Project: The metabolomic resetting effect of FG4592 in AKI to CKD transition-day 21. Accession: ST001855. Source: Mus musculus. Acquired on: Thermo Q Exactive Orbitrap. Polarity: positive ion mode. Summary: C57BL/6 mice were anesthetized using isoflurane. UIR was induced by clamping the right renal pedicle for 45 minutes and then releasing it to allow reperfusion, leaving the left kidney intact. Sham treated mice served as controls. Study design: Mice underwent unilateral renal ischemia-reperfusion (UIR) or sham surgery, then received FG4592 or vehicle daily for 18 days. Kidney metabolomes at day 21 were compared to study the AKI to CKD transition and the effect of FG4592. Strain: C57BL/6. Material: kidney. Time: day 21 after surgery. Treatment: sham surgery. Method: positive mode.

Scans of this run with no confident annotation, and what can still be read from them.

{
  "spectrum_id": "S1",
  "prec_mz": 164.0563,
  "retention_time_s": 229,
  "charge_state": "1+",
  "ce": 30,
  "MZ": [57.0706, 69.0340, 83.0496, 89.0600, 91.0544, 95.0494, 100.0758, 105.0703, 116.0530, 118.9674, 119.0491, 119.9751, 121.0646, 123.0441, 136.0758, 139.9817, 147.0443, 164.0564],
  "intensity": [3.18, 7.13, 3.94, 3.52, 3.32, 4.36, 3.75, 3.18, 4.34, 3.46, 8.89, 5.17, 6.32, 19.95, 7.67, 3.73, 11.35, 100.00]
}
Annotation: Small ions: 123.0441 C7H7O2+, 95.0494 C6H7O+, 91.0544 C7H7+, 89.0600 C4H9O2+. Formula: undetermined. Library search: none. The spectrum may be mixed.

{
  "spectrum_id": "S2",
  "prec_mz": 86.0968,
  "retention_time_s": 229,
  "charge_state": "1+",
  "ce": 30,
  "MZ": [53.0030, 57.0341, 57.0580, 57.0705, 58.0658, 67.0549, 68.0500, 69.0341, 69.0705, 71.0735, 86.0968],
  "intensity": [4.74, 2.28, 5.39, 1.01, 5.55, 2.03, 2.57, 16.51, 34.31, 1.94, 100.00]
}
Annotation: Neutral losses: NH3 to 69.0705, C2H4 to 58.0658. Small ions: 69.0705 C5H9+. Formula: undetermined. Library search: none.

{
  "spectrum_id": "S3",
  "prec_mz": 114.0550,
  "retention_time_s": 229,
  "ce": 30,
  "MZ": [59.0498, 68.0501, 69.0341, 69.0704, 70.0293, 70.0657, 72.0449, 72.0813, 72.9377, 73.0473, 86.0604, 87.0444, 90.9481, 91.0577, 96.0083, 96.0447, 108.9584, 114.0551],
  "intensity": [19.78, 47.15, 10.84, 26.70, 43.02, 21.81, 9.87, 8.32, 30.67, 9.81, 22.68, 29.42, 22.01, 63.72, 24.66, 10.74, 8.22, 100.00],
  "ion": ["C3H7O+ (C2HNO lost)", "C4H6N+ (CH2O2 lost)", "C4H5O+ (CH3NO lost)", "", "C3H4NO+ (C2H4O lost)", "C4H8N+ (CO2 lost)", "C3H6NO+ (C2H2O lost)", "", "", "", "C4H8NO+ (CO lost)", "C4H7O2+ (HCN lost)", "", "", "", "C5H6NO+ (H2O lost)", "", "C5H8NO2+ precursor"]
}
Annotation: Likely formula C5H7NO2 ([M+H]+, ion C5H8NO2+). The spectrum may be mixed.

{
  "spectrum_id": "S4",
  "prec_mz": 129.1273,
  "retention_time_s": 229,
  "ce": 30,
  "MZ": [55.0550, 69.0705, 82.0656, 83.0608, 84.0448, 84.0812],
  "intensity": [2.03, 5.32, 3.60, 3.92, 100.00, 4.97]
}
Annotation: Tentative composition C8H17O+. This ion alone may not settle the call. Much of the strong signal is not assigned to this ion. The spectrum may be mixed.

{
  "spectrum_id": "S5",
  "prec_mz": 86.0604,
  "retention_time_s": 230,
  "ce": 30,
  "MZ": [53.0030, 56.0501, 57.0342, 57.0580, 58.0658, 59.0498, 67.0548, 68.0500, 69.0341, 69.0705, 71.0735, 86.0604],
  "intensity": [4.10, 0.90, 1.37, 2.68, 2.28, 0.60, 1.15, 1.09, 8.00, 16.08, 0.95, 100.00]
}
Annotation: Neutral losses: NH3 to 69.0341. Small ions: 69.0341 C4H5O+, 68.0500 C4H6N+. Formula: undetermined. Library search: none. The spectrum may be mixed.

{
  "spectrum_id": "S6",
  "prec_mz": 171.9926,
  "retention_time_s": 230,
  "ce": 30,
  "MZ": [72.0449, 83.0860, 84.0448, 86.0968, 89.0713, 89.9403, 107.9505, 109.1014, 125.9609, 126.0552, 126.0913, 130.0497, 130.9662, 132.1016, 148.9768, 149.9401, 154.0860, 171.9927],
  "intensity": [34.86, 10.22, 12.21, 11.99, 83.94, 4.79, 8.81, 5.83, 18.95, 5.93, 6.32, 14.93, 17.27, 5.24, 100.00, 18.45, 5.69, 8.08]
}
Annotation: Formula: undetermined. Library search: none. The spectrum may be mixed.

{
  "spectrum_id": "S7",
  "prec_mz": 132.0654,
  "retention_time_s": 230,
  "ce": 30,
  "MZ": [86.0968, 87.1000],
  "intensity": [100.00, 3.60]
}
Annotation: Tentative composition C5H10NO3+. Much of the strong signal is not assigned to this ion. The spectrum may be mixed.

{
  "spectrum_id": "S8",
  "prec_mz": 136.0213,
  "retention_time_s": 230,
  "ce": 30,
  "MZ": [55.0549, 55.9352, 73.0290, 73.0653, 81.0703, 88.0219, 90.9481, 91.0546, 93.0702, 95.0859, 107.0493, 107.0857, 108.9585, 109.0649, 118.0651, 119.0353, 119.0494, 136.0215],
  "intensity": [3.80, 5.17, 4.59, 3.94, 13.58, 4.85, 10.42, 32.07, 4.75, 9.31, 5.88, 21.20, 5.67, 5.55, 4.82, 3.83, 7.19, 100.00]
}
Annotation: Small ions: 73.0290 C3H5O2+. Formula: undetermined. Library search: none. The spectrum may be mixed.

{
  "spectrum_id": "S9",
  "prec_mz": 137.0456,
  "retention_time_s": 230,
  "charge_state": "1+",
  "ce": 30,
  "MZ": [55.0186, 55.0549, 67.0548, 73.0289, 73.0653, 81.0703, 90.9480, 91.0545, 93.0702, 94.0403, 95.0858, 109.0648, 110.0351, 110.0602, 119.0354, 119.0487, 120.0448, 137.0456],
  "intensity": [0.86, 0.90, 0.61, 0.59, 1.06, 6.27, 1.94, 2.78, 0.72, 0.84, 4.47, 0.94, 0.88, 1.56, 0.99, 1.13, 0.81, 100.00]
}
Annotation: Ion formula C5H5N4O+; adduct and structure open.

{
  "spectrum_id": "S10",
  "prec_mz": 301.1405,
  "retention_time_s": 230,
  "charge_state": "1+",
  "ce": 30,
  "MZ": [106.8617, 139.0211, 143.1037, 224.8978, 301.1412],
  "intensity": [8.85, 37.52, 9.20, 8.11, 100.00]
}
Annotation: Ion formula C16H22NaO4+; adduct and structure open. This ion alone may not settle the call.

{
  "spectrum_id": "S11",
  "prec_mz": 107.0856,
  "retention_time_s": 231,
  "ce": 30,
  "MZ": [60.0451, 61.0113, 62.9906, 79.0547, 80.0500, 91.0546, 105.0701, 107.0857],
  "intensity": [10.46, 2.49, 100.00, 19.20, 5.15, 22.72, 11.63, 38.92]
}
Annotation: Ion formula C8H11+; adduct and structure open. The spectrum may be mixed.

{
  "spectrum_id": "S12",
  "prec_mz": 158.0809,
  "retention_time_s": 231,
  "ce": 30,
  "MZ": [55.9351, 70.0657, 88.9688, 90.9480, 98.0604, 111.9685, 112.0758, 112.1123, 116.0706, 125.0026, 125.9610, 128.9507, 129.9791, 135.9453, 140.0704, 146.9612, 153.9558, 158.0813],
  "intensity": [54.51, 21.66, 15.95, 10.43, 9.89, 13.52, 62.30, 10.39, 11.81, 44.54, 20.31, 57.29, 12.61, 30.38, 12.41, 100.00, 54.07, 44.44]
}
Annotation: Likely formula C7H11NO3 ([M+H]+, ion C7H12NO3+). Much of the strong signal is not assigned to this ion. The spectrum may be mixed.

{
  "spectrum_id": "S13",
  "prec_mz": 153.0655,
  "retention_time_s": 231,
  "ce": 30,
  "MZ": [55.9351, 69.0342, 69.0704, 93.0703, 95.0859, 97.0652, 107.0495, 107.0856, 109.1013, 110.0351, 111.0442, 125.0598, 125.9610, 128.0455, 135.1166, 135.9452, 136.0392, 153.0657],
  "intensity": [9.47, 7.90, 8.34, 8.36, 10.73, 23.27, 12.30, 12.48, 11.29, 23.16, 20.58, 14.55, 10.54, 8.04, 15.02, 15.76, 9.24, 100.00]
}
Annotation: Likely formula C7H8N2O2 ([M+H]+, ion C7H9N2O2+). The spectrum may be mixed.

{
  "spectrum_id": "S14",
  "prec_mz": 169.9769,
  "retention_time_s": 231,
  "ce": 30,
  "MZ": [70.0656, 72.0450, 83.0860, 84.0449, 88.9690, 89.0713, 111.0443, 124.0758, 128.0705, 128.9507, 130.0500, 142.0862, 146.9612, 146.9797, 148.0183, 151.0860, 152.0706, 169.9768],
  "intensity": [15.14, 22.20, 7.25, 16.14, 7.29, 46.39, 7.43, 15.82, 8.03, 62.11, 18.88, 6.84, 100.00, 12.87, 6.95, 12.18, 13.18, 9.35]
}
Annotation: Reads as iron adduct ion (FeC4H6N2O2+).

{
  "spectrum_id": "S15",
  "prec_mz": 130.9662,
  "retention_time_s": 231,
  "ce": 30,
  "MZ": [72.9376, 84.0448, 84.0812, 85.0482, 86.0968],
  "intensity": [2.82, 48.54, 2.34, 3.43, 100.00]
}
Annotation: Formula: undetermined. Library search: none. The spectrum may be mixed.

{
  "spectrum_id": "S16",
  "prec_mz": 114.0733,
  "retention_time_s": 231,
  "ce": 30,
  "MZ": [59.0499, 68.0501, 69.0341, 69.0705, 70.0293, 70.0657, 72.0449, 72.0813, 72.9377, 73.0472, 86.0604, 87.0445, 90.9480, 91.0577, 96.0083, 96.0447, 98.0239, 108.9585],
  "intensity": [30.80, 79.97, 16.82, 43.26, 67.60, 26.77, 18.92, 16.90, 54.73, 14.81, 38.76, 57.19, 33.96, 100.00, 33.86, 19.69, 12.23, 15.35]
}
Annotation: Formula: undetermined. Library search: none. The spectrum may be mixed.

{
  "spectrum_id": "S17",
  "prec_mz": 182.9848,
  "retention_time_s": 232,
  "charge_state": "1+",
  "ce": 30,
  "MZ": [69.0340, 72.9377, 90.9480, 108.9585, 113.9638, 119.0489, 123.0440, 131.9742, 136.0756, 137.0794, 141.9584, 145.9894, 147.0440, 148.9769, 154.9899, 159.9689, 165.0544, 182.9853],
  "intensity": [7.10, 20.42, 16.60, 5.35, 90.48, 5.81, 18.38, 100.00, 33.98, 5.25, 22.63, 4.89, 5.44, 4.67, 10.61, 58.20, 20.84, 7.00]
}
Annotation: Neutral losses: CO to 154.9899. Formula: undetermined. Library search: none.

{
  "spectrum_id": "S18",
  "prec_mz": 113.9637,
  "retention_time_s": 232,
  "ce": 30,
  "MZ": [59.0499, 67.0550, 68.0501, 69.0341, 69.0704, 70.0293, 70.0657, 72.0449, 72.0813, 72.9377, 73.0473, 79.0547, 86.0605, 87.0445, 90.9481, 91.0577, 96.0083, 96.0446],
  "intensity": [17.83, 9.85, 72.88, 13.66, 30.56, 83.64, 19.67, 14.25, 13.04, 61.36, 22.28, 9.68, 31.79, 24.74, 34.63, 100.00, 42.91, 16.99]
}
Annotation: Formula: undetermined. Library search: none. The spectrum may be mixed.

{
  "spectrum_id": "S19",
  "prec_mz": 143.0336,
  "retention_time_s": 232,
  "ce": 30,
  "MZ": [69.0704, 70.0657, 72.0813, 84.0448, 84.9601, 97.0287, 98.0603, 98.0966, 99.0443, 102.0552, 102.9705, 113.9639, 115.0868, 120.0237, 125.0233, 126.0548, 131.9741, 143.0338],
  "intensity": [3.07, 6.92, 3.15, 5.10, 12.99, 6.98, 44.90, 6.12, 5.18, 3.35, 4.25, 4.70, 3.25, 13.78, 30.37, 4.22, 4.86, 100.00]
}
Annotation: Neutral losses: H2O to 125.0233, CO2 to 99.0443, CH2O2 to 97.0287. Small ions: 125.0233 C6H5O3+, 99.0443 C5H7O2+, 97.0287 C5H5O2+. Formula: undetermined. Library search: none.

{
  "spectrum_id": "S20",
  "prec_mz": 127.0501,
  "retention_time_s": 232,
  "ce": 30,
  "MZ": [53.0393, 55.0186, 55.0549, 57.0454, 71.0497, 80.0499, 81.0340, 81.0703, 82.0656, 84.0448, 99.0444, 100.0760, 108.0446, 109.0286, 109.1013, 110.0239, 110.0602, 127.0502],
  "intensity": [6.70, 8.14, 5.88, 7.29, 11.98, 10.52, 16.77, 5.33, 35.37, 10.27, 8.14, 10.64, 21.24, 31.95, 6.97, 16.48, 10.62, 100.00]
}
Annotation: Likely formula C5H6N2O2 ([M+H]+, ion C5H7N2O2+). The spectrum may be mixed.

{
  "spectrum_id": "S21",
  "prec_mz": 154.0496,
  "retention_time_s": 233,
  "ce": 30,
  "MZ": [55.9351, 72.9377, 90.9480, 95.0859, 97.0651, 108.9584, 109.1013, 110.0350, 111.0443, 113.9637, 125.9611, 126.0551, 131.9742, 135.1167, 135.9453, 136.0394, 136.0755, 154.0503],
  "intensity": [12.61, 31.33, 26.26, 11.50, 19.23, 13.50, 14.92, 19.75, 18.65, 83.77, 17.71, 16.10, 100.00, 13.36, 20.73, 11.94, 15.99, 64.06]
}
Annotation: Likely formula C7H7NO3 ([M+H]+, ion C7H8NO3+). The spectrum may be mixed.

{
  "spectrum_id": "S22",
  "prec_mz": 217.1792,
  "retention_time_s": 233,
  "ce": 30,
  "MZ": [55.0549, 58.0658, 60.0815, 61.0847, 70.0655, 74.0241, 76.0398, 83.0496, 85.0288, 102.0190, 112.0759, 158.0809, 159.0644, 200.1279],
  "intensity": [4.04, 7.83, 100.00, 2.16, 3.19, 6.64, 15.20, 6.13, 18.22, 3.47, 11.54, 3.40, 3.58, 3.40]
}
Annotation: Ion formula C12H25O3+; adduct and structure open. This scan alone may not settle the call. The spectrum may be mixed.

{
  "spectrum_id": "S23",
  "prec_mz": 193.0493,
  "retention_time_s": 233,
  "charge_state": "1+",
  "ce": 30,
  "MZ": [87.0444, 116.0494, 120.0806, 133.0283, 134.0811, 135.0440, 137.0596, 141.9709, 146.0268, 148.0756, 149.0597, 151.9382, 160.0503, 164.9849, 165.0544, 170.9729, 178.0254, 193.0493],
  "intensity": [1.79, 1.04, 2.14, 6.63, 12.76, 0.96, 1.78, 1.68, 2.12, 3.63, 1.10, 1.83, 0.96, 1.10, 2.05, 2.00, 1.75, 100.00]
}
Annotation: Neutral losses: CO to 165.0544, C2H4O2 to 133.0283. Small ions: 160.0503 C8H6N3O+, 116.0494 C8H6N+, 87.0444 C4H7O2+. Formula: undetermined. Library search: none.

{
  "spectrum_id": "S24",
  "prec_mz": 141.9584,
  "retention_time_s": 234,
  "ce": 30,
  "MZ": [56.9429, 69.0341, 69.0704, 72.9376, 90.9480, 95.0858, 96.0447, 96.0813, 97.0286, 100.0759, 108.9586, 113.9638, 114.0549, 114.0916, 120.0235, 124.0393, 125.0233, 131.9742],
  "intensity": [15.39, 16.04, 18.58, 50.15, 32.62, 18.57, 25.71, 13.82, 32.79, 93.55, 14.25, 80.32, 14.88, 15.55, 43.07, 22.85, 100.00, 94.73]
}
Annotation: Neutral losses: CO to 113.9638. Formula: undetermined. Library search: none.

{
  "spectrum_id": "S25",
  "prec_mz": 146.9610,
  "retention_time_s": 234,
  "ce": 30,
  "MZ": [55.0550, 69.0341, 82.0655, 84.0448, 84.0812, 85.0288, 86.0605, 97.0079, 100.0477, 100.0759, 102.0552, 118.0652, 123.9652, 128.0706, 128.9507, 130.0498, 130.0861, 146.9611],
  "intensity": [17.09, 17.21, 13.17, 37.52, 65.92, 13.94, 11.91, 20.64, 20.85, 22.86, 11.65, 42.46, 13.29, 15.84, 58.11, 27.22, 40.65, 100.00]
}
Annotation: Neutral losses: H2O to 128.9507. Formula: undetermined. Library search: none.
